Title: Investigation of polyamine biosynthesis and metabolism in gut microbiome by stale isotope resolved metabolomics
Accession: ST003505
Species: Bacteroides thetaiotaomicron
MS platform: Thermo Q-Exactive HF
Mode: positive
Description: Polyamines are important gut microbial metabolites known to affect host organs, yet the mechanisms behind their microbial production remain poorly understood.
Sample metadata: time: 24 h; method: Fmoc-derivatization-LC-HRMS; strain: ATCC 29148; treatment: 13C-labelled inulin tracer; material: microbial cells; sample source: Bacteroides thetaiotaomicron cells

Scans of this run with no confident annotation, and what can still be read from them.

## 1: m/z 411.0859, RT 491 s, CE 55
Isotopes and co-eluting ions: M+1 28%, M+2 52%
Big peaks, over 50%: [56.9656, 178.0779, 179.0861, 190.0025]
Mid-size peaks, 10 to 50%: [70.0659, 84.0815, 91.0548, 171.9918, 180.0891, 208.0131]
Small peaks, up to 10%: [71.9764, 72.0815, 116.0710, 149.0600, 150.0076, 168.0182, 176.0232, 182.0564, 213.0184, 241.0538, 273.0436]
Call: Fragments with one fitting formula: 116.0710 C5H10NO2+, 91.0548 C7H7+, 84.0815 C5H10N+, 72.0815 C4H10N+, 70.0659 C4H8N+. Often a marker: 84.0815 (lysine or pipecolate immonium); isomers are possible.

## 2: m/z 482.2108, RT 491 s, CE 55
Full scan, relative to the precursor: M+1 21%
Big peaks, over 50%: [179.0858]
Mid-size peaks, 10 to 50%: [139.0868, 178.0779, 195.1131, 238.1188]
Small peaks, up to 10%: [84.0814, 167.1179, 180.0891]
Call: Fragments with one fitting formula: 139.0868 C7H11N2O+, 84.0814 C5H10N+.

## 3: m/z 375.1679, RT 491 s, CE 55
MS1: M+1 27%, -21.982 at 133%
Big peaks, over 50%: [88.0764 [C4H10NO+], 179.0858 [C14H11+ (C7H13N2NaO3 lost)], 304.8716]
Mid-size peaks, 10 to 50%: [70.0660 [C4H8N+], 102.0920 [C5H12NO+], 153.1002 [C6H14N2NaO+], 155.1905, 178.0781 [C14H10+•], 242.1719, 254.7349, 273.3376, 312.3257, 346.3892]
Call: Likely formula C21H24N2O3 ([M+Na]+, ion C21H24N2NaO3+). Likely class: Fluorenes. Another ion of the same compound would help confirm this. (p = 0.90)

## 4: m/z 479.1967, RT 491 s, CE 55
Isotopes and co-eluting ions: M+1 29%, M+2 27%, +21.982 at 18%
Big peaks, over 50%: [178.0779 [C14H10+•], 179.0858 [C14H11+]]
Mid-size peaks, 10 to 50%: [180.0892]
Small peaks, up to 10%: [56.9656, 84.0814 [C5H10N+], 186.0078, 204.0178]
Call: Tentative composition C30H27N2O4+. (p = 0.51)

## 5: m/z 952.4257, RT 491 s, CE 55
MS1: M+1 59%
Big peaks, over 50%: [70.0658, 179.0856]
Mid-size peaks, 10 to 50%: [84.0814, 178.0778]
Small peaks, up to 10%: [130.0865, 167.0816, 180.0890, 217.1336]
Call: Fragments with one fitting formula: 130.0865 C6H12NO2+, 84.0814 C5H10N+, 70.0658 C4H8N+. Often a marker: 70.0658 (proline immonium); isomers are possible.

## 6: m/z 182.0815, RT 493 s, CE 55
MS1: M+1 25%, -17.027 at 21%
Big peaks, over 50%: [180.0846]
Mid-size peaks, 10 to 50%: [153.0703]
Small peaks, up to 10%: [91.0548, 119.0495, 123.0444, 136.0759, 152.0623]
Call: Tentative composition C9H12NO3+. Much of the strong signal is not assigned to this ion.

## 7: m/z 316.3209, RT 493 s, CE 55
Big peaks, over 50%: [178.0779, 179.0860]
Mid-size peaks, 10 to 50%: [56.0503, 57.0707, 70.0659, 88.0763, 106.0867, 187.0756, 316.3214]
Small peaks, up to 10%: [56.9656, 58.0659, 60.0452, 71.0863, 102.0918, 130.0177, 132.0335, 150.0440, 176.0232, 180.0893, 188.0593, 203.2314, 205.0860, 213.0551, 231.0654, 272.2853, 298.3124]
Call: Ion formula C19H42NO2+; adduct and structure open. Much of the strong signal is not assigned to this ion. The spectrum may be mixed.

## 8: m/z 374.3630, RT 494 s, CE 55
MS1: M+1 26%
Big peaks, over 50%: [70.0659 [C4H8N+], 88.0763 [C4H10NO+], 102.0919 [C5H12NO+], 312.3262]
Mid-size peaks, 10 to 50%: [57.0707 [C4H9+], 178.0776, 179.0860, 271.0869, 304.8805, 313.3295, 374.3638 [precursor]]
Small peaks, up to 10%: [58.0660 [C3H8N+], 65.9037, 71.0863 [C5H11+], 146.1175 [C7H16NO2+], 153.1003, 180.0889, 243.0918, 268.3000 [C18H38N+ (C4H10O3 lost)], 289.0964, 304.8590, 356.3526]
Call: Likely formula C22H47NO3 ([M+H]+, ion C22H48NO3+). (p = 0.76).
Candidates for C22H47NO3 [M+H]+, with the chance of each: 2-[hexadecyl-[2-(2-hydroxyethoxy)ethyl]amino]ethanol, CCCCCCCCCCCCCCCCN(CCO)CCOCCO (48%); not listed (52%)
